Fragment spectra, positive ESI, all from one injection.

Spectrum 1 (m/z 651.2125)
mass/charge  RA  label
186.020  16
239.067  16  C13H12NaO3+
282.969  18
337.043  16
337.104  100
338.101  37
374.075  18
400.697  20
458.962  15
478.806  14
Tentatively Diethylene glycol dibenzoate, O=C(OCCOCCOC(=O)c1ccccc1)c1ccccc1 (C18H18O5, [2M+Na]+). Another ion of the same compound would help confirm this. RT = 3.1 min

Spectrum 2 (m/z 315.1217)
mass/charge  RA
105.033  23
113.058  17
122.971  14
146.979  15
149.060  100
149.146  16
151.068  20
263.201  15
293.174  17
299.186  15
Tentatively Diethylene glycol dibenzoate, O=C(OCCOCCOC(=O)c1ccccc1)c1ccccc1 (C18H18O5, [M+H]+). Some main peaks are unassigned, so the spectrum may be mixed. RT = 3.2 min

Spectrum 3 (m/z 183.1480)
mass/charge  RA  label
81.068  4  C6H9+
97.063  4  C6H9O+ (C4H10N2 lost)
100.076  15  C5H10NO+ (C5H9N lost)
101.077  4
156.138  63  C9H18NO+ (HCN lost)
156.190  6
157.142  7
165.088  5
177.982  5
183.150  100  C10H19N2O+ (precursor)
C10H19N2O+; most likely C10H18N2O as [M+H]+. No structure assigned. This scan alone may not settle the call. RT = 3.2 min

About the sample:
MS platform: maXis
Run type: blank
Method: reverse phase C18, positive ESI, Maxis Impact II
Data set: Lululemon clothes study
